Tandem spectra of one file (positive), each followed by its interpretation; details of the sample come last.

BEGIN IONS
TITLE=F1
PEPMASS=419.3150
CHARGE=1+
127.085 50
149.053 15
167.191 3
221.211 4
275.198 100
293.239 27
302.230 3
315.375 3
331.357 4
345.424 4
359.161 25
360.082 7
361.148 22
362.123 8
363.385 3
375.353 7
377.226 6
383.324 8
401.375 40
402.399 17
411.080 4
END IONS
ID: Best ion formula, uncertain: C26H43O4+. Some main peaks are unassigned, so the spectrum may be mixed. RT = 85.7 min

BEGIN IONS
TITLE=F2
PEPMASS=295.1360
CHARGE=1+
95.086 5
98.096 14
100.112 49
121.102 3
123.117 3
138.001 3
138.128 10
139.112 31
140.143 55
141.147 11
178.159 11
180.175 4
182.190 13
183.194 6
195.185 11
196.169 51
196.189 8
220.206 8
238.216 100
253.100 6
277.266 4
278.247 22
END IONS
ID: By mass alone: 100.112 C6H14N+, 98.096 C6H12N+, 95.086 C7H11+. RT = 85.7 min

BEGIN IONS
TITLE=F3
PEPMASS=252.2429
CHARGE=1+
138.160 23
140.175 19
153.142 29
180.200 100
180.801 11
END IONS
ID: The ion is C15H30N3+. A better scan would help confirm this. Some main peaks are unassigned, so the spectrum may be mixed. RT = 85.7 min

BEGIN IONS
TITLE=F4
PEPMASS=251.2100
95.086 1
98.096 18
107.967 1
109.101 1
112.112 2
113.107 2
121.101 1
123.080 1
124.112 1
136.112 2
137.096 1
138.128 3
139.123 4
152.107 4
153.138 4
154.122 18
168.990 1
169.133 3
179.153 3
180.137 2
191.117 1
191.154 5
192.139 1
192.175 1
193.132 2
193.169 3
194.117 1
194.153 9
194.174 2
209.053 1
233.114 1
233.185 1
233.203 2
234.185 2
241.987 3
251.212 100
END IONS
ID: Formula candidates: C15H27N2O+, score 0.88. If right, neutral C15H26N2O, [M+H]+. Under C15H27N2O+: fragments: 234.185 C15H24NO+, 194.153 C12H20NO+, 193.169 C12H21N2+, 192.175 C13H22N+, 192.139 C12H18NO+, 191.154 C12H19N2+, 180.137 C11H18NO+, 179.153 C11H19N2+, 169.133 C9H17N2O+, 154.122 C9H16NO+, 153.138 C9H17N2+, 152.107 C9H14NO+, 139.123 C8H15N2+, 138.128 C9H16N+, 137.096 C9H13O+, 136.112 C9H14N+, 124.112 C8H14N+, 123.080 C8H11O+, 121.101 C9H13+, 113.107 C6H13N2+, 112.112 C7H14N+, 109.101 C8H13+, 98.096 C6H12N+, 95.086 C7H11+. RT = 85.7 min

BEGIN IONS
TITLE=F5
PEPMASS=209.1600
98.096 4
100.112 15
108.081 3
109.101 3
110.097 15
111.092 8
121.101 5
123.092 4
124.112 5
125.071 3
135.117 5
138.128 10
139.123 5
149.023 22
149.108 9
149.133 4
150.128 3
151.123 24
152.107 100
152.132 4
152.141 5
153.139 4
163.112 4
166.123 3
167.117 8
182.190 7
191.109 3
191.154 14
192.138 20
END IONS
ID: No confident match or formula. RT = 85.8 min

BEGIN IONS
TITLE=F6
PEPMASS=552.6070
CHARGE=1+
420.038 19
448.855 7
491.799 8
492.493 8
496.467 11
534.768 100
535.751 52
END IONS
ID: Likely inorganic or metal-containing ion. RT = 85.8 min

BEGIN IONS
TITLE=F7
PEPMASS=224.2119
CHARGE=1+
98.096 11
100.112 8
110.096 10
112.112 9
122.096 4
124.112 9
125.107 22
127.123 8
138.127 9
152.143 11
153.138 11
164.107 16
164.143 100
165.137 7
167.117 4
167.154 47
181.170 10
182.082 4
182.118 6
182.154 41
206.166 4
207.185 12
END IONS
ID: Likely formula C13H25N3 ([M+H]+, ion C13H26N3+). RT = 85.9 min.
Annotated peaks: 98.096 = C6H12N+; 100.112 = C6H14N+; 110.096 = C7H12N+; 112.112 = C7H14N+; 124.112 = C8H14N+; 125.107 = C7H13N2+ (loss of C6H13N); 127.123 = C7H15N2+ (loss of C6H11N); 138.127 = C9H16N+ (loss of C4H10N2); 152.143 = C10H18N+ (loss of C3H8N2); 153.138 = C9H17N2+ (loss of C4H9N); 164.143 = C11H18N+ (loss of C2H8N2); 167.154 = C10H19N2+ (loss of C3H7N); 181.170 = C11H21N2+ (loss of C2H5N); 207.185 = C13H23N2+ (loss of NH3)
Possible structures for C13H25N3 [M+H]+ (probability): CC(C)C1N2CC3(C)CN1CC(C)(C2)C3N: 0.11; not listed: 0.89

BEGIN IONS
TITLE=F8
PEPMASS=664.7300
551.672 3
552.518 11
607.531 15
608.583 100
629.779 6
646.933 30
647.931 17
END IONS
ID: Likely inorganic or metal-containing ion. A better scan would help confirm this. RT = 86.0 min

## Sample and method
Sample origin: Homo sapiens
Acquired on: LTQ Orbitrap Velos
Preparation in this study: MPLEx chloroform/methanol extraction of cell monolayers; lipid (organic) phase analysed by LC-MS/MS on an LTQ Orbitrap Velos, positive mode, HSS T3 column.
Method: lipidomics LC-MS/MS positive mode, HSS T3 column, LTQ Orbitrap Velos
Material: primary human airway epithelial cells
Time: 48 h
Treatment: mock infection
Study: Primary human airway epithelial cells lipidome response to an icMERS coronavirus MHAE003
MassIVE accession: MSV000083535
